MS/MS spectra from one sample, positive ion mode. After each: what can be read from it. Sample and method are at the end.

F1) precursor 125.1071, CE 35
74.9489  23
81.0703  37 (C6H9+ (loss of CH4N2))
125.1071  100 (precursor)
Interpretation: Tentative composition C7H13N2+. Possibly formed in the source. Estimated probability 0.74. The spectrum may be mixed. RT 39 s.

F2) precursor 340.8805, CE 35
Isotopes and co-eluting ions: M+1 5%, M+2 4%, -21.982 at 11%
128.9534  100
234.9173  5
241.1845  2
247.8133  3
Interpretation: Reads as inorganic or metal-containing ion. Estimated probability 0.65. RT 83 s.

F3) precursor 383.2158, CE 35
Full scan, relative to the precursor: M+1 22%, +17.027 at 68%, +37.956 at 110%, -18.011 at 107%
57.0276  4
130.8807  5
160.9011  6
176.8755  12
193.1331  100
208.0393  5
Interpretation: Tentative formulas, best first: C19H31N2O6+ (score 0.17, explains 55%). RT 307 s.

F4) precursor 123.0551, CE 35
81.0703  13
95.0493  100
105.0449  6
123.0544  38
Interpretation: The ion is C6H7N2O+. The spectrum may be mixed. RT 327 s.

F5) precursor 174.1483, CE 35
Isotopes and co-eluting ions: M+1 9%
58.0655  1 (C3H8N+)
60.0814  6 (C3H10N+)
61.9931  1
69.0704  6 (C5H9+)
70.0656  1 (C4H8N+)
73.0653  2 (C4H9O+)
89.0973  1
97.0651  5 (C6H9O+ (loss of C3H11NO))
112.0753  2 (C6H10NO+ (loss of C3H10O))
115.0752  3 (C6H11O2+ (loss of C3H9N))
174.1485  100 (precursor)
Interpretation: [M]+ of C9H20NO2; best candidate, uncertain: 5-carboxypentyl(trimethyl)azanium, C[N+](C)(C)CCCCCC(=O)O. Estimated probability 0.66. RT 356 s.
Candidates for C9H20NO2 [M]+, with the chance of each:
- 5-carboxypentyl(trimethyl)azanium, C[N+](C)(C)CCCCCC(=O)O 66%
- something else 34%

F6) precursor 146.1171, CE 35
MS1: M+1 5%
60.0814  27 (C3H10N+ (loss of C4H6O2))
72.0811  2
87.0444  64 (C4H7O2+ (loss of C3H9N))
100.0760  42 (C5H10NO+ (loss of C2H6O))
128.0706  4
146.1173  100 (precursor)
Interpretation: [M]+ of C7H16NO2; best candidate, uncertain: Deoxycarnitine, C[N+](C)(C)CCCC(=O)O. Estimated probability 0.58. RT 360 s.
Candidates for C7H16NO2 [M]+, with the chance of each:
- Deoxycarnitine, C[N+](C)(C)CCCC(=O)O 58%
- Acetylcholine, CC(=O)OCC[N+](C)(C)C 10%
- something else 32%

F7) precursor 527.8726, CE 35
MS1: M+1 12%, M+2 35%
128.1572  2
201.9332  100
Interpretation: Reads as inorganic or metal-containing ion. Estimated probability 0.65. RT 386 s.

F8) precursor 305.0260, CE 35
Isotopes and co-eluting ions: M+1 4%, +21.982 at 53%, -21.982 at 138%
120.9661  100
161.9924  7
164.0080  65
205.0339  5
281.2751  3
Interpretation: The ion is C4H16N2NaO8P2+. This ion alone may not settle the call. Much of the strong signal is not assigned to this ion. RT 502 s.

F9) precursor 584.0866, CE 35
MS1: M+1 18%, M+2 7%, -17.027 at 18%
50.9495  3
90.9674  3
97.0287  100 (C5H5O2+)
182.8375  3
347.7895  4
Interpretation: Tentative composition C15H28N3O17P2+. Likely class: Pyrimidine nucleotides. Estimated probability 0.90. RT 546 s.
Candidates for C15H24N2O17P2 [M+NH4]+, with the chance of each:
- O=c1ccn(C2OC(COP(=O)(O)OP(=O)(O)OC3OC(C(O)CO)C(O)C3O)C(O)C2O)c(=O)[nH]1 12%
- Uridine diphosphate glucose, O=c1nc(O)ccn1C1OC(COP(=O)(O)OP(=O)(O)OC2OC(CO)C(O)C(O)C2O)C(O)C1O 9%
- O=c1ccn(C2OC(COP(=O)(OC3OC(CO)C(O)C(O)C3O)OP(=O)(O)O)C(O)C2O)c(=O)[nH]1 8%
- O=c1ccn(C2OC(COP(=O)(O)OP(=O)(O)OCC3(O)OC(CO)C(O)C3O)C(O)C2O)c(=O)[nH]1 6%
- O=c1ccn(C2OC(C(OP(=O)(O)OP(=O)(O)O)C3OC(CO)C(O)C(O)C3O)C(O)C2O)c(=O)[nH]1 4%
- something else 61%

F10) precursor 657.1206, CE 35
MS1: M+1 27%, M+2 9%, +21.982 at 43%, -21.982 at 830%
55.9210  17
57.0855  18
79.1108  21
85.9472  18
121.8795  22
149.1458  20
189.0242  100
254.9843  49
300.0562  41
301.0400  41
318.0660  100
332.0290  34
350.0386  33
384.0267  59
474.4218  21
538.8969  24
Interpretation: Unknown. RT 594 s.

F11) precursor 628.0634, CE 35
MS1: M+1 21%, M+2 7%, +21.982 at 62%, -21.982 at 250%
97.0286  14 (C5H5O2+)
164.2105  9
174.0385  49 (C5H5N5NaO+)
200.9321  100
202.0867  9
216.9867  30
296.9498  12
359.8806  10
392.2769  9
Interpretation: The ion is C16H25N5NaO16P2+. Likely class: Purine nucleotides. Estimated probability 0.99. RT 625 s.

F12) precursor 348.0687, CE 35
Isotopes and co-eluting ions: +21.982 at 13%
97.0288  17 (C5H5O2+)
136.0618  100 (C5H6N5+)
170.9211  14
201.8067  14
284.1057  17
Interpretation: Likely formula C10H14N5O7P ([M+H]+, ion C10H15N5O7P+). Estimated probability 0.77. RT 642 s.
Candidates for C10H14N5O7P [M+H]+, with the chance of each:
- adenosine 5'-monophosphate, Nc1ncnc2c1ncn2C1OC(COP(=O)(O)O)C(O)C1O 44%
- 3'-AMP, Nc1ncnc2c1ncn2C1OC(CO)C(OP(=O)(O)O)C1O 8%
- 2'-Adenylic acid, Nc1ncnc2c1ncn2C1OC(CO)C(O)C1OP(=O)(O)O 7%
- N=c1ncn(C2OC(COP(=O)(O)O)C(O)C2O)c2nc[nH]c12 5%
- 9-(5-O-phosphono-ribofuranosyl)-9H-purin-2-amine, Nc1ncc2ncn(C3OC(COP(=O)(O)O)C(O)C3O)c2n1 3%
- something else 33%

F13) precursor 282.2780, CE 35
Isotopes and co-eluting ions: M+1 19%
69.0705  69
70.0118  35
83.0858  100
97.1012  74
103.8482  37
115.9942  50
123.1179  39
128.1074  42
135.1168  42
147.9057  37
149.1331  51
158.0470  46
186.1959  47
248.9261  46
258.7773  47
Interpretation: The ion is C18H36NO+. RT 724 s.

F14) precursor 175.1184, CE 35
53.9081  23
60.0560  32
70.0656  100 (C4H8N+)
70.9028  25
88.0218  50
116.0712  48 (C5H10NO2+ (loss of CH5N3))
135.8591  27
175.1185  34 (precursor)
Interpretation: [M+H]+ of C6H14N4O2; best candidate, uncertain: Arginine, NC(N)=NCCCC(N)C(=O)O. Likely class: Carboxylic acids and derivatives. Estimated probability 0.64. RT 762 s.
Candidates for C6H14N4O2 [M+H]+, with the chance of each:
- Arginine, NC(N)=NCCCC(N)C(=O)O 64%
- something else 36%

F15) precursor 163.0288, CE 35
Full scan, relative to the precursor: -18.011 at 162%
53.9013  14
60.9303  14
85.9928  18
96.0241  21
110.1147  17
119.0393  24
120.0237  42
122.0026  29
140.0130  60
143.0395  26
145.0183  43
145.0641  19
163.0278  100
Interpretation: Precursor loses H2O to 145.0183, HNCO to 120.0237, CO2 to 119.0393. RT 1259 s.

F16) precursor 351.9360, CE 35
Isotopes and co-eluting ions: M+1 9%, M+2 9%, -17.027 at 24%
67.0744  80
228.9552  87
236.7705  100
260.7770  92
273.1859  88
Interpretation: Reads as inorganic or metal-containing ion. Estimated probability 0.65. RT 1325 s.

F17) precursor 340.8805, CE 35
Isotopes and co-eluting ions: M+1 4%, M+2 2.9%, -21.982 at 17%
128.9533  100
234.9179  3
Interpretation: Reads as inorganic or metal-containing ion. Estimated probability 0.65. RT 1360 s.

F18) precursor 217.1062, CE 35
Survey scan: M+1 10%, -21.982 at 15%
101.0602  17 (C5H9O2+)
111.0442  53 (C6H7O2+)
129.0546  25 (C6H9O3+ (loss of C4H8O2))
141.9577  16
155.0698  100 (C8H11O3+ (loss of C2H6O2))
173.0809  63 (C8H13O4+ (loss of C2H4O))
Interpretation: Likely formula C10H16O5 ([M+H]+, ion C10H17O5+). Estimated probability 0.79. RT 1361 s.
Candidates, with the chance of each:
- Lactone G (AA-DEG), O=C1CCCCC(=O)OCCOCCO1 as [M+H]+ 30%
- bis(2-hydroxyethyl) hexanedioate, O=C(CCCCC(=O)OCCO)OCCO as [M+H-H2O]+ 17%
- something else 53%

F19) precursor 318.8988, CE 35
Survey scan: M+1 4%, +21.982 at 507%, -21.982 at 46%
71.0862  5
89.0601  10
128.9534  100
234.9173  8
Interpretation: Reads as inorganic or metal-containing ion. Estimated probability 0.65. RT 1377 s.

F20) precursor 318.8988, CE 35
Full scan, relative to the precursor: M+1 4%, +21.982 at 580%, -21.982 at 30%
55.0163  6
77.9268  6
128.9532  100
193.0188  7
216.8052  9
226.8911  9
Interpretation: Reads as inorganic or metal-containing ion. Estimated probability 0.65. RT 1432 s.

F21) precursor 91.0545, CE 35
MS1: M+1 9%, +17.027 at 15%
65.0391  11 (C5H5+ (loss of C2H2))
69.5077  4
91.0545  100 (precursor)
Interpretation: Tentative composition C7H7+. Possibly formed in the source. Estimated probability 0.68. RT 1665 s.

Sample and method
Source: Mus musculus
Mass spectrometer: Thermo Q Exactive Orbitrap
Study design: Atlas of fetal mouse metabolism during mid-to-late gestation in normal and diabetic (Akita) pregnancy using 13C-glucose infusion. Fetal tissues were harvested at several embryonic days and infusion time points. This dataset covers placenta samples from wild type and Akita dams.
Material: placenta
Method: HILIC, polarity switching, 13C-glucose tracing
Genotype: Akita (diabetic dam)
Run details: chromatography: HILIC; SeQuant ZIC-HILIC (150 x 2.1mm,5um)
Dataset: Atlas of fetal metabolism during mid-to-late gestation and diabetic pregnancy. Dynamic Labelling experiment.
